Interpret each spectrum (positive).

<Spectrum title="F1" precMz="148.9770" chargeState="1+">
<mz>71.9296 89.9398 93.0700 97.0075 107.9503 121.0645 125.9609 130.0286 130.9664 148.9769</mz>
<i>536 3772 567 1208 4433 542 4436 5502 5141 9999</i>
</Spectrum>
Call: Likely inorganic or metal-containing ion. It comes off at 0.7 min.

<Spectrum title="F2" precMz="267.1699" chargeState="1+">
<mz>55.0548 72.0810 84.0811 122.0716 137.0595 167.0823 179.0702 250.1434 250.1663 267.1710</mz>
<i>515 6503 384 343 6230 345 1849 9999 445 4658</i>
<ann>"C4H7+" "C4H10N+ from *CCCCN" "" "" "C8H9O2+ from *Cc1ccc(O)c(OC)c1" "" "C10H11O3+ from *C(=O)CCc1ccc(O)c(OC)c1" "C14H20NO3+ (NH3 lost)" "" "C14H23N2O3+ precursor"</ann>
</Spectrum>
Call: [M+H]+ of C14H22N2O3, probably COc1cc(CCC(=O)NCCCCN)ccc1O. It comes off at 0.8 min.
Structure candidates for C14H22N2O3 [M+H]+, most likely first: COc1cc(CCC(=O)NCCCCN)ccc1O (0.76); none of these (0.24)

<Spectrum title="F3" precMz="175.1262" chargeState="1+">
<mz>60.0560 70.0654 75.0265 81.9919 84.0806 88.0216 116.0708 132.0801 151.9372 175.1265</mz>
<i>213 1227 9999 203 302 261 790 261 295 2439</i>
<ann>"" "C4H8N+" "C3H7S+" "" "" "" "" "" "" "C8H19N2S+ precursor"</ann>
</Spectrum>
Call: Tentative composition C8H19N2S+. It comes off at 1.0 min.

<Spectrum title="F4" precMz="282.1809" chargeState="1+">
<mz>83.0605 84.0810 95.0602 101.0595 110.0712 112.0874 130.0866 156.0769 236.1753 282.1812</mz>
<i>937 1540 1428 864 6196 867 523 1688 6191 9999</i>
<ann>"C4H7N2+" "C5H10N+" "C5H7N2+" "C5H9O2+" "C5H8N3+" "C5H10N3+" "C6H12NO2+" "C6H10N3O2+" "C13H22N3O+ (CH2O2 lost)" "C14H24N3O3+ precursor"</ann>
</Spectrum>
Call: [M+H]+ of C14H23N3O3; probably 3-(1H-imidazol-5-yl)-2-(octanoylamino)propanoic acid, CCCCCCCC(=O)NC(Cc1cnc[nH]1)C(=O)O or a near isomer. Class: Carboxylic acids and derivatives. It comes off at 0.7 min.
Structure candidates for C14H23N3O3 [M+H]+, most likely first: 3-(1H-imidazol-5-yl)-2-(octanoylamino)propanoic acid, CCCCCCCC(=O)NC(Cc1cnc[nH]1)C(=O)O (0.21); none of these (0.79)

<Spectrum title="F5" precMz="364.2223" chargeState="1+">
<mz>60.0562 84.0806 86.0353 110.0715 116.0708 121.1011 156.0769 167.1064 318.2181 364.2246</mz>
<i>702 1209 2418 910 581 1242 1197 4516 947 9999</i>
<ann>"" "C5H10N+" "" "C5H8N3+" "C5H10NO2+" "C9H13+" "C6H10N3O2+" "C10H15O2+" "C18H28N3O2+ (CH2O2 lost)" "C19H30N3O4+ precursor"</ann>
</Spectrum>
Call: Tentative composition C19H30N3O4+. A better scan would help confirm this. It comes off at 0.7 min.

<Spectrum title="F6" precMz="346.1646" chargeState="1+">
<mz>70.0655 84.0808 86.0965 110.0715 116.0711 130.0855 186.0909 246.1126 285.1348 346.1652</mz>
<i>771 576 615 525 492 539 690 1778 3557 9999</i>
<ann>"C4H8N+" "C5H10N+" "C5H12N+" "" "C5H10NO2+" "C6H12NO2+" "C12H12NO+" "C14H16NO3+" "C17H19NO3+•" "C19H24NO5+ precursor"</ann>
</Spectrum>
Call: Tentative composition C19H24NO5+. A better scan would help confirm this. It comes off at 0.8 min.

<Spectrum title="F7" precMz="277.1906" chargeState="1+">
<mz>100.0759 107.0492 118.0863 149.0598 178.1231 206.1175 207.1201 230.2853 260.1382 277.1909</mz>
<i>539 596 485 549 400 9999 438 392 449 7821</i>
<ann>"C5H10NO+" "C7H7O+" "C5H12NO2+" "C9H9O2+" "C11H16NO+ (C5H9NO lost)" "C12H16NO2+ (C4H9N lost)" "" "" "" "C16H25N2O2+ precursor"</ann>
</Spectrum>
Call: Likely formula C16H24N2O2 ([M+H]+, ion C16H25N2O2+). It comes off at 0.9 min.
Structure candidates for C16H24N2O2 [M+H]+, most likely first: O=C(CCc1ccc(O)cc1)NCCCN1CCCC1 (in silico) (0.21); none of these (0.79)

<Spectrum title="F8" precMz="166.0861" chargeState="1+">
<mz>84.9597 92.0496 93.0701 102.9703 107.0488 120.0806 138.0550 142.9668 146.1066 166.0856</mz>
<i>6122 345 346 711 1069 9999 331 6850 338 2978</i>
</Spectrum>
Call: [M+H]+ of C9H11NO2; a weak lead is Phenylalanine, NC(Cc1ccccc1)C(=O)O or something close to it. It comes off at 1.0 min.

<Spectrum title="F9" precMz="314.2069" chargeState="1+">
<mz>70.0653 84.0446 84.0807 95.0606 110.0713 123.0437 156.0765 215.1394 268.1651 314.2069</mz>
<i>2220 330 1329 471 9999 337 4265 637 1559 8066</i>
<ann>"C4H8N+" "" "C5H10N+" "C5H7N2+" "C5H8N3+" "" "C6H10N3O2+" "C10H19N2O3+ (C5H9NO lost)" "C13H22N3O3+ (C2H6O lost)" "C15H28N3O4+ precursor"</ann>
</Spectrum>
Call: Likely formula C15H27N3O4 ([M+H]+, ion C15H28N3O4+). A better scan would help confirm this. It comes off at 0.7 min.

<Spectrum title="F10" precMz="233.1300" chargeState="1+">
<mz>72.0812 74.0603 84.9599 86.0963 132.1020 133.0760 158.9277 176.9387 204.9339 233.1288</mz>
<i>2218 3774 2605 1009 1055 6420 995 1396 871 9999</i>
<ann>"C4H10N+" "C3H8NO+" "" "C5H12N+" "" "C8H9N2+" "" "" "" "C13H17N2O2+ precursor"</ann>
</Spectrum>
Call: Tentative composition C13H17N2O2+. It comes off at 0.9 min.

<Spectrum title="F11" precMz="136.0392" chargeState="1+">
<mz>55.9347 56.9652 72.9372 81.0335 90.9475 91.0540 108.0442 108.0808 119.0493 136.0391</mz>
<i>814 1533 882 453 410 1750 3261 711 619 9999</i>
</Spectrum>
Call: Tentative composition C7H6NO2+. It comes off at 0.8 min.

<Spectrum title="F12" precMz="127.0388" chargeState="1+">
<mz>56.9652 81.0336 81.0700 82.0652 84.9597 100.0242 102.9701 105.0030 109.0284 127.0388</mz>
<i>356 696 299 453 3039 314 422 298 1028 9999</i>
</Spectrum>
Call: Composition C6H7O3+; not identified further. It comes off at 0.7 min.

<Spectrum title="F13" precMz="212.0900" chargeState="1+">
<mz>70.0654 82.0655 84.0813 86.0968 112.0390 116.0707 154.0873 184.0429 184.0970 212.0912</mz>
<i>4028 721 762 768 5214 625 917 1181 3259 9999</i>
<ann>"C4H8N+" "C5H8N+" "C5H10N+" "" "C5H6NO2+" "C5H10NO2+ (C5H4O2 lost)" "" "" "C9H14NO3+ (CO lost)" "C10H14NO4+ precursor"</ann>
</Spectrum>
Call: Likely formula C10H13NO4 ([M+H]+, ion C10H14NO4+). It comes off at 0.9 min.

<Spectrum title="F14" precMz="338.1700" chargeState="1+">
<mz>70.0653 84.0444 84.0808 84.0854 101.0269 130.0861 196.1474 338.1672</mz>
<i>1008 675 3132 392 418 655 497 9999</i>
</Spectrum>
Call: Small ions: 130.0861 C6H12NO2+, 84.0808 C5H10N+, 84.0444 C4H6NO+, 70.0653 C4H8N+. Candidate ion formulas, none certain: C16H24N3O5+, score 0.19. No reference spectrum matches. It comes off at 0.7 min.

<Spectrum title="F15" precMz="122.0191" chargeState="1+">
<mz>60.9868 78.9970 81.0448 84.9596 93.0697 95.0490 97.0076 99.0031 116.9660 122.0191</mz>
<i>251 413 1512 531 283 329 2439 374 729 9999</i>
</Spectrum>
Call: No confident formula. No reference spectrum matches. It comes off at 0.9 min.

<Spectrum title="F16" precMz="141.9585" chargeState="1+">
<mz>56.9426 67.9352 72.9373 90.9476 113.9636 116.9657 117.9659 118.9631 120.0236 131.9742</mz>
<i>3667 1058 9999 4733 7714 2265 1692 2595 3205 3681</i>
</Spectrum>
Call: Likely inorganic or metal-containing ion. It comes off at 0.8 min.

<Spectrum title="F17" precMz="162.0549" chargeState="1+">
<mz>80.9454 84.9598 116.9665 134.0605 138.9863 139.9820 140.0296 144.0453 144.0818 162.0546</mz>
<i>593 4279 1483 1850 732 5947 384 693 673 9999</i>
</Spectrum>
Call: Likely magnesium adduct ion: MgC3H12N3OS+. It comes off at 1.0 min.

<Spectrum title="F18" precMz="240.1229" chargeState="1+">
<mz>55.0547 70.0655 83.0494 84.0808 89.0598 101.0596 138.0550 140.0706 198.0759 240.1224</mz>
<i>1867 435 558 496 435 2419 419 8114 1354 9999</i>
<ann>"C4H7+" "C4H8N+" "C5H7O+" "C5H10N+" "C4H9O2+" "C5H9O2+" "C7H8NO2+" "C7H10NO2+" "C9H12NO4+ (C3H6 lost)" "C12H18NO4+ precursor"</ann>
</Spectrum>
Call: Tentative composition C12H18NO4+. A better scan would help confirm this. It comes off at 1.0 min.

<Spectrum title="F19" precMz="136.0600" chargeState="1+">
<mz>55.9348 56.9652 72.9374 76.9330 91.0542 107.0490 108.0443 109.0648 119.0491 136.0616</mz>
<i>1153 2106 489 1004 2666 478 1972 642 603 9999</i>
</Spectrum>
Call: No confident formula. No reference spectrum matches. It comes off at 0.9 min.

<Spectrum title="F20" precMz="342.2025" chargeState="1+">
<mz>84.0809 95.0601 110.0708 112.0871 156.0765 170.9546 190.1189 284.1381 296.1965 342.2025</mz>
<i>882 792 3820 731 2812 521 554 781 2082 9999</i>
<ann>"C5H10N+" "C5H7N2+" "C5H8N3+" "C5H10N3+" "C6H10N3O2+" "" "C7H16N3O3+" "" "C15H26N3O3+ (CH2O2 lost)" "C16H28N3O5+ precursor"</ann>
</Spectrum>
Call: Likely formula C16H27N3O5 ([M+H]+, ion C16H28N3O5+). It comes off at 1.0 min.
Structure candidates for C16H27N3O5 [M+H]+, most likely first: O=C(CC(O)CCCCCCCO)NC(Cc1cnc[nH]1)C(=O)O (in silico) (0.16); none of these (0.84)

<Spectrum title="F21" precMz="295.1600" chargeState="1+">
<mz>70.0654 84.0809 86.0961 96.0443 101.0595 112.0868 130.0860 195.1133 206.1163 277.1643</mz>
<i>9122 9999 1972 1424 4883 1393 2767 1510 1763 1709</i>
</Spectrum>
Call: Small ions: 130.0860 C6H12NO2+, 112.0868 C5H10N3+, 96.0443 C5H6NO+, 86.0961 C5H12N+, 84.0809 C5H10N+, 70.0654 C4H8N+. Candidate ion formulas, none certain: C10H23N4O6+, score 0.23. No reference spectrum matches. It comes off at 0.7 min.

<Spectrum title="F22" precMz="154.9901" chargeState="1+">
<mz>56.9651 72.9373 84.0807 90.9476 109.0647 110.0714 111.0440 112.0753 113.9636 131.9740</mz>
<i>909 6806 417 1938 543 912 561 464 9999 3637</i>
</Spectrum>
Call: Likely inorganic or metal-containing ion. It comes off at 0.7 min.

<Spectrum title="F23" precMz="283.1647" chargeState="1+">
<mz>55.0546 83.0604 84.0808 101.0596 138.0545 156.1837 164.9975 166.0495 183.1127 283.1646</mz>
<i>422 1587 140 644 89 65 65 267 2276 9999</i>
<ann>"C4H7+" "C4H7N2+" "C5H10N+" "C5H9O2+" "" "" "" "C8H8NO3+" "C9H15N2O2+" "C14H23N2O4+ precursor"</ann>
</Spectrum>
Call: Tentative composition C14H23N2O4+. It comes off at 1.0 min.
Structure candidates for C14H23N2O4 [M]+, most likely first: Cc1n(CCCCC(=O)O)cc[n+]1CCCCC(=O)O (in silico) (0.16); none of these (0.84)

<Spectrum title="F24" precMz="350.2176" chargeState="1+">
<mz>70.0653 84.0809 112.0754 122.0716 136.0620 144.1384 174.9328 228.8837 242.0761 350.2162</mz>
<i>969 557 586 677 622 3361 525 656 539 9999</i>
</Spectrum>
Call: Small ions: 144.1384 C8H18NO+, 136.0620 C5H6N5+, 112.0754 C6H10NO+, 84.0809 C5H10N+, 70.0653 C4H8N+. Candidate ion formulas, none certain: C17H28N5O3+, score 0.23; C16H32NO7+, score 0.16. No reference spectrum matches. It comes off at 0.7 min.

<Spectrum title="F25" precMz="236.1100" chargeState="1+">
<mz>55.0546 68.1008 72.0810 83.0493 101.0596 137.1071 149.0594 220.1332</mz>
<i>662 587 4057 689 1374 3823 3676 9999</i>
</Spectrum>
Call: Small ions: 83.0493 C5H7O+, 72.0810 C4H10N+, 55.0546 C4H7+. No confident formula. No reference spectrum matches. It comes off at 0.8 min.

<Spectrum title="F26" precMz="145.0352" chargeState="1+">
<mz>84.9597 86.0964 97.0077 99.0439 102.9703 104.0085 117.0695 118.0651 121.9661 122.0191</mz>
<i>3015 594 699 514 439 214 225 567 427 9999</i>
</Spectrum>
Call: Small ions: 99.0439 C5H7O2+. No confident formula. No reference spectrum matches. It comes off at 0.8 min.

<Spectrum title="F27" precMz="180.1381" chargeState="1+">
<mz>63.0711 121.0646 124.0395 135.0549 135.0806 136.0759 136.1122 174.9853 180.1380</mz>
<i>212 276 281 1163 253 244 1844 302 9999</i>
<ann>"" "C8H9O+ (C3H9N lost)" "" "" "C9H11O+ (C2H7N lost)" "C8H10NO+ (C3H8 lost)" "C9H14N+ (C2H4O lost)" "" "C11H18NO+ precursor"</ann>
</Spectrum>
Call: Composition C11H18NO+; not identified further. A better scan would help confirm this. It comes off at 1.0 min.

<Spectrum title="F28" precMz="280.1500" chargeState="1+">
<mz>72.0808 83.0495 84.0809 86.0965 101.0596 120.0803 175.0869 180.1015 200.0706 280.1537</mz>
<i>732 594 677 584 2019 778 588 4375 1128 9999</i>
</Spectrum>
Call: Small ions: 101.0596 C5H9O2+, 86.0965 C5H12N+, 84.0809 C5H10N+, 83.0495 C5H7O+, 72.0808 C4H10N+. No confident formula. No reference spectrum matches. It comes off at 0.9 min.

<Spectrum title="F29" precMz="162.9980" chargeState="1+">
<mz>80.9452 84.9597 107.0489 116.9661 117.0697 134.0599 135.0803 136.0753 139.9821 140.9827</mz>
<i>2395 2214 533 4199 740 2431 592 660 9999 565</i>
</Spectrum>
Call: Likely inorganic or metal-containing ion. It comes off at 0.9 min.

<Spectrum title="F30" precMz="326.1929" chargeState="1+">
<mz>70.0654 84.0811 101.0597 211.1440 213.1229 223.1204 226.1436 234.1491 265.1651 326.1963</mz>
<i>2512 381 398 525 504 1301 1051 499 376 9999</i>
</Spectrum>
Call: Small ions: 101.0597 C5H9O2+, 84.0811 C5H10N+, 70.0654 C4H8N+. No confident formula. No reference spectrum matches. It comes off at 1.0 min.

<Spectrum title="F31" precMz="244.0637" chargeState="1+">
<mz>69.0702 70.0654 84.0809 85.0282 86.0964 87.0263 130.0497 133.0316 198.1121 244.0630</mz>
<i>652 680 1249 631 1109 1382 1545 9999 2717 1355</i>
<ann>"C5H9+" "C4H8N+" "C5H10N+" "C4H5O2+" "" "C4H7S+" "C5H8NO3+" "C5H9O2S+" "" "C10H14NO4S+ precursor"</ann>
</Spectrum>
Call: Likely formula C10H13NO4S ([M+H]+, ion C10H14NO4S+). A better scan would help confirm this. It comes off at 0.9 min.

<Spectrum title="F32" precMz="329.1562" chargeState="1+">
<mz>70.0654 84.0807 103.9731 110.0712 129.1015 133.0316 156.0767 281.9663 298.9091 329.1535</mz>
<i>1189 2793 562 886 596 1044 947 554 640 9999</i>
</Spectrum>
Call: Small ions: 156.0767 C6H10N3O2+, 110.0712 C5H8N3+, 84.0807 C5H10N+, 70.0654 C4H8N+. No confident formula. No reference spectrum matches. It comes off at 0.7 min.

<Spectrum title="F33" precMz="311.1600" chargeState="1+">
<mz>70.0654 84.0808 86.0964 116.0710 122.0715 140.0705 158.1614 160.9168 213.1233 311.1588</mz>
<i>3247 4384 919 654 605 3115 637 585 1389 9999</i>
<ann>"C4H8N+" "C5H10N+" "C5H12N+" "C5H10NO2+" "" "C7H10NO2+" "" "" "C10H17N2O3+ (C5H6O2 lost)" "C15H23N2O5+ precursor"</ann>
</Spectrum>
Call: Tentative composition C15H23N2O5+. It comes off at 0.8 min.

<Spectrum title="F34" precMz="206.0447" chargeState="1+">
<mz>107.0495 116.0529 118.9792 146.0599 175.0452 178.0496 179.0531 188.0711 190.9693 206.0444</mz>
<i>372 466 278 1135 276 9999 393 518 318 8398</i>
<ann>"" "" "" "" "" "C9H8NO3+ (CO lost)" "" "" "" "C10H8NO4+ precursor"</ann>
</Spectrum>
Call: [M+H]+ of C10H7NO4, probably xanthurenic acid, O=C(O)c1cc(O)c2cccc(O)c2n1. Class: Quinolines and derivatives. It comes off at 1.1 min.
Structure candidates for C10H7NO4 [M+H]+, most likely first: xanthurenic acid, O=C(O)c1cc(O)c2cccc(O)c2n1 (0.72); none of these (0.28)

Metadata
Species: Mus musculus
Instrument: Q Exactive
Preparation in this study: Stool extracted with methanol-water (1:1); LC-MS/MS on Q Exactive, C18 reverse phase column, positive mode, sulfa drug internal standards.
Extract: methanol-water (1:1)
Strain: C57BL/6N
Time: surgery
Latitude and longitude as deposited: 42.06 N, 87.67 W
Method: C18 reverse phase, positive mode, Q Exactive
Treatment: MV
Material: stool
Sleep: sleep deprivation
Study: ONR Primary - Stool
Accession: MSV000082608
